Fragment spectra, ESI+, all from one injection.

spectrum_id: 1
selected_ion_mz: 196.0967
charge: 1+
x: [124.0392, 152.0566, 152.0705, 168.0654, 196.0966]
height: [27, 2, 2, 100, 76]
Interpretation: C10H14NO3+; most likely C10H14NO3 as [M]+. No structure assigned. (p = 0.84). Eluted at 0.4 min.
Chance of each structure for C10H14NO3 [M]+: CCOC(=O)c1ccc[n+](CCO)c1 (in silico): 17%; CCOC(=O)c1cc[n+](CCO)cc1 (in silico): 4%; something else: 79%
Assigned peaks: m/z 124.0392 C6H6NO2+; m/z 168.0654 C8H10NO3+; m/z 196.0966 C10H14NO3+ precursor

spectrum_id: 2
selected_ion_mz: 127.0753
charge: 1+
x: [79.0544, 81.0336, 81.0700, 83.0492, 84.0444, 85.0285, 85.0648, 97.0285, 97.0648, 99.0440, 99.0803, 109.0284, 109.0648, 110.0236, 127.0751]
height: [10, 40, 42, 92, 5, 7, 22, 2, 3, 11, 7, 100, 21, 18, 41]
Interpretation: C7H11O2+; most likely C7H10O2 as [M+H]+. No structure assigned. (p = 0.76). Eluted at 0.5 min.
Chance of each structure for C7H10O2 [M+H]+: 2-oxohept-3-enal, CCCC=CC(=O)C=O: 8%; 5-propylfuran-3-one, CCCC1=CC(=O)CO1: 6%; 2-propylbut-2-enedial, CCCC(C=O)=CC=O: 4%; 4-oxohept-2-enal, CCCC(=O)C=CC=O: 4%; something else: 78%
Assigned peaks: m/z 79.0544 C6H7+; m/z 81.0336 C5H5O+; m/z 81.0700 C6H9+; m/z 83.0492 C5H7O+; m/z 85.0285 C4H5O2+; m/z 85.0648 C5H9O+; m/z 99.0440 C5H7O2+; m/z 99.0803 C6H11O+; m/z 109.0648 C7H9O+; m/z 127.0751 C7H11O2+ precursor

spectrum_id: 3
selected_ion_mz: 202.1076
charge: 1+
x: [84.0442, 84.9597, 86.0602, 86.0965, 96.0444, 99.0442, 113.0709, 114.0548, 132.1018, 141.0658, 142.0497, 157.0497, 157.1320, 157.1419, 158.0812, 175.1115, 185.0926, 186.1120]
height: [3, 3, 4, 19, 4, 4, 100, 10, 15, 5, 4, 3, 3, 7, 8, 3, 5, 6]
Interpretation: Ion formula probably C9H16NO4+. Much of the strong signal is not assigned to this ion. Eluted at 0.6 min.

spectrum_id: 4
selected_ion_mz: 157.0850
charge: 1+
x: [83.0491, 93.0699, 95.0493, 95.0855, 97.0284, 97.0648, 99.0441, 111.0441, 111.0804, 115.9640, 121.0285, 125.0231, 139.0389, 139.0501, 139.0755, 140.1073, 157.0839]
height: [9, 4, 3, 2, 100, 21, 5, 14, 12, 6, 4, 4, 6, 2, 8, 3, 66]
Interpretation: Mass differences fit CH2O2 to 111.0804, C2H6O to 111.0441, C2H4O2 to 97.0648. By mass alone: 139.0755 C8H11O2+, 111.0804 C7H11O+, 111.0441 C6H7O2+, 99.0441 C5H7O2+, 97.0648 C6H9O+, 97.0284 C5H5O2+, 83.0491 C5H7O+. Eluted at 0.6 min.

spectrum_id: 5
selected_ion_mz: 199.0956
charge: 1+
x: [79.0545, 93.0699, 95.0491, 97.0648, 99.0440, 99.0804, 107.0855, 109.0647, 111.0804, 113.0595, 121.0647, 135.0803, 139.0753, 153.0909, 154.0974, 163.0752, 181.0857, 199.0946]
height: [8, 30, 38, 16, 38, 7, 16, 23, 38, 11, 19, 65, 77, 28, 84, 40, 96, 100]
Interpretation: Mass differences fit H2O to 181.0857, 2 H2O to 163.0752, CH2O2 to 153.0909, C2H4O2 to 139.0753. By mass alone: 154.0974 C7H12N3O+, 121.0647 C8H9O+, 113.0595 C6H9O2+, 111.0804 C7H11O+, 109.0647 C7H9O+, 107.0855 C8H11+, 99.0804 C6H11O+, 99.0440 C5H7O2+, 97.0648 C6H9O+, 95.0491 C6H7O+, 93.0699 C7H9+, 79.0545 C6H7+. Eluted at 0.7 min.

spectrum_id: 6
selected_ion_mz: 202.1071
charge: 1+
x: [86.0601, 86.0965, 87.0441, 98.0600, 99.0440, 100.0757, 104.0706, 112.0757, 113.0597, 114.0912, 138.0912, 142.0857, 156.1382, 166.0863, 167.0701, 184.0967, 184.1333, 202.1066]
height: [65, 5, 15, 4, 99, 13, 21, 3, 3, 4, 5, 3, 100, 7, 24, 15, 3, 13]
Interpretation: Ion formula probably C9H16NO4+. (p = 0.89). Eluted at 0.7 min.
Assigned peaks: m/z 86.0601 C4H8NO+; m/z 86.0965 C5H12N+; m/z 87.0441 C4H7O2+; m/z 98.0600 C5H8NO+; m/z 99.0440 C5H7O2+; m/z 100.0757 C5H10NO+; m/z 104.0706 C4H10NO2+; m/z 138.0912 C8H12NO+; m/z 166.0863 C9H12NO2+; m/z 167.0701 C9H11O3+; m/z 184.0967 C9H14NO3+; m/z 202.1066 C9H16NO4+ precursor

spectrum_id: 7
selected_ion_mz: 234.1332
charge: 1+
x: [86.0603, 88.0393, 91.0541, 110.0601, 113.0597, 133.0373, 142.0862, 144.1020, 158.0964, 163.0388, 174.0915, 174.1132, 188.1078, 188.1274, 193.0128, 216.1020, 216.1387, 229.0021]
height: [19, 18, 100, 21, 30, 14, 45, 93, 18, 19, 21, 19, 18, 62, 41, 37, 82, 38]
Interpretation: Composition C10H20NO5+; not identified further. This scan alone may not settle the call. (p = 0.94). Eluted at 0.7 min.
Assigned peaks: m/z 86.0603 C4H8NO+; m/z 88.0393 C3H6NO2+; m/z 91.0541 C7H7+; m/z 110.0601 C6H8NO+; m/z 113.0597 C6H9O2+; m/z 142.0862 C7H12NO2+; m/z 144.1020 C7H14NO2+; m/z 174.1132 C8H16NO3+; m/z 188.1274 C9H18NO3+

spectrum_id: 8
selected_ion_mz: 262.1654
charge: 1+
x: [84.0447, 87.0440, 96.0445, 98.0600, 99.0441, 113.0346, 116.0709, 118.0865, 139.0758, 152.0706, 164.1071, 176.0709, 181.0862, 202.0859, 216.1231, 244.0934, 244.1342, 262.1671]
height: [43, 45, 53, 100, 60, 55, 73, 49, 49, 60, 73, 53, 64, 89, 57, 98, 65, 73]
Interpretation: C12H24NO5+; most likely C12H23NO5 as [M+H]+. No structure assigned. This scan alone may not settle the call. (p = 0.75). Eluted at 0.7 min.
Assigned peaks: m/z 84.0447 C4H6NO+; m/z 87.0440 C4H7O2+; m/z 96.0445 C5H6NO+; m/z 98.0600 C5H8NO+; m/z 99.0441 C5H7O2+; m/z 116.0709 C5H10NO2+; m/z 118.0865 C5H12NO2+; m/z 139.0758 C8H11O2+; m/z 164.1071 C10H14NO+; m/z 181.0862 C10H13O3+; m/z 216.1231 C10H18NO4+; m/z 262.1671 C12H24NO5+ precursor

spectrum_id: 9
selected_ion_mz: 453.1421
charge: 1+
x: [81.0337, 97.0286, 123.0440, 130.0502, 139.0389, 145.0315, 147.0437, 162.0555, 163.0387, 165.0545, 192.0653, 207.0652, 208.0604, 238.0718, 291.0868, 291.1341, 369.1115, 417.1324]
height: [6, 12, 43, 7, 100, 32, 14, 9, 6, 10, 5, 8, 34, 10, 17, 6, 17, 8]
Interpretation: By mass alone: 139.0389 C7H7O3+, 130.0502 C5H8NO3+, 123.0440 C7H7O2+, 97.0286 C5H5O2+, 81.0337 C5H5O+. Eluted at 0.7 min.

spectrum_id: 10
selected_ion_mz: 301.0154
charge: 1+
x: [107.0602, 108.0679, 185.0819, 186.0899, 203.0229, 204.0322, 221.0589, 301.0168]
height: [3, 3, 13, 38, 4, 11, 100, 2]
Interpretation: Mass differences fit SO3 to 221.0589. Formula candidates: C10H10ClN4O3S+, score 0.42. Eluted at 0.8 min.

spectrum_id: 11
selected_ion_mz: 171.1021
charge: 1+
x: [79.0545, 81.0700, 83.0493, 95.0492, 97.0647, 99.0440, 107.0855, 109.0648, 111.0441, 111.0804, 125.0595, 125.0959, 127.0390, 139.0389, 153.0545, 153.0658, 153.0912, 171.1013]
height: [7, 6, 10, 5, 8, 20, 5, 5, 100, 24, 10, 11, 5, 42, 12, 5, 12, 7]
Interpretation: C9H15O3+; most likely C9H14O3 as [M+H]+. No structure assigned. (p = 0.80). Eluted at 0.8 min.
Assigned peaks: m/z 79.0545 C6H7+; m/z 81.0700 C6H9+; m/z 83.0493 C5H7O+; m/z 95.0492 C6H7O+; m/z 97.0647 C6H9O+; m/z 99.0440 C5H7O2+; m/z 107.0855 C8H11+; m/z 109.0648 C7H9O+; m/z 111.0441 C6H7O2+; m/z 111.0804 C7H11O+; m/z 125.0595 C7H9O2+; m/z 125.0959 C8H13O+; m/z 127.0390 C6H7O3+; m/z 153.0912 C9H13O2+; m/z 171.1013 C9H15O3+ precursor

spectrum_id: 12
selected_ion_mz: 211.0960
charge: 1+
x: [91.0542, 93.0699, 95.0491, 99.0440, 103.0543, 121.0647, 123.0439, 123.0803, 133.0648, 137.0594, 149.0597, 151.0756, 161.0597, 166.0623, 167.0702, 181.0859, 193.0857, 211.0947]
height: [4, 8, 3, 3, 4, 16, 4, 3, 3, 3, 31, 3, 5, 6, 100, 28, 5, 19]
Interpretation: Ion formula probably C11H15O4+. This scan alone may not settle the call. (p = 0.61). Eluted at 0.8 min.
Assigned peaks: m/z 91.0542 C7H7+; m/z 93.0699 C7H9+; m/z 103.0543 C8H7+; m/z 121.0647 C8H9O+; m/z 149.0597 C9H9O2+; m/z 161.0597 C10H9O2+; m/z 167.0702 C9H11O3+; m/z 181.0859 C10H13O3+; m/z 193.0857 C11H13O3+; m/z 211.0947 C11H15O4+ precursor

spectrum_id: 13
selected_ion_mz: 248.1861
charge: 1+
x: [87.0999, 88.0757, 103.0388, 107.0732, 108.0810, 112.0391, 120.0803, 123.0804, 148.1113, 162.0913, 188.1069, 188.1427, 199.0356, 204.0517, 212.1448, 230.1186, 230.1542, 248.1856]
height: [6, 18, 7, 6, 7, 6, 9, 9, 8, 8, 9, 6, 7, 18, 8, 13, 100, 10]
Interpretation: Composition C12H26NO4+; not identified further. This scan alone may not settle the call. Eluted at 0.8 min.

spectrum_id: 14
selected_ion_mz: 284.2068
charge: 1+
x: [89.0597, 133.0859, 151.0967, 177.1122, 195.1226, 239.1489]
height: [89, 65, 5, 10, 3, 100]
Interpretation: Tentatively 3,6,9,12,15-Pentaoxaheptadecan-1-ol, CCOCCOCCOCCOCCOCCO (C12H26O6, [M+NH4]+). Likely class: Organooxygen compounds. (p = 0.55). Eluted at 0.9 min.
Chance of each structure for C12H26O6 [M+NH4]+: 3,6,9,12,15-Pentaoxaheptadecan-1-ol, CCOCCOCCOCCOCCOCCO: 55%; something else: 45%
Assigned peaks: m/z 89.0597 C4H9O2+; m/z 133.0859 C6H13O3+; m/z 151.0967 C6H15O4+; m/z 239.1489 C10H23O6+

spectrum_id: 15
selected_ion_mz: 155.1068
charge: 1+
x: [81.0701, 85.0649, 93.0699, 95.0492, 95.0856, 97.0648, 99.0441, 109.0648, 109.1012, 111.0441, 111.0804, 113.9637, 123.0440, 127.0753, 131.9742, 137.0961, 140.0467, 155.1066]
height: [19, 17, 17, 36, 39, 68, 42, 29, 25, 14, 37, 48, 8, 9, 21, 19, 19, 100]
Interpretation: C9H15O2+; most likely C9H14O2 as [M+H]+. No structure assigned. (p = 0.85). Eluted at 0.9 min.
Assigned peaks: m/z 81.0701 C6H9+; m/z 85.0649 C5H9O+; m/z 93.0699 C7H9+; m/z 95.0492 C6H7O+; m/z 95.0856 C7H11+; m/z 97.0648 C6H9O+; m/z 99.0441 C5H7O2+; m/z 109.0648 C7H9O+; m/z 109.1012 C8H13+; m/z 111.0441 C6H7O2+; m/z 111.0804 C7H11O+; m/z 127.0753 C7H11O2+; m/z 137.0961 C9H13O+; m/z 155.1066 C9H15O2+ precursor

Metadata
Source given for the study: Homo sapiens
Instrument: Q Exactive
Study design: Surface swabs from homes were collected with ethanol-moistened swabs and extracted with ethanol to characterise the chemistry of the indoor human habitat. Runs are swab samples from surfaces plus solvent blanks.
Extract: ethanol
Setting: house
Material: surface swab
Data set: Homechem LCMS data
Tags: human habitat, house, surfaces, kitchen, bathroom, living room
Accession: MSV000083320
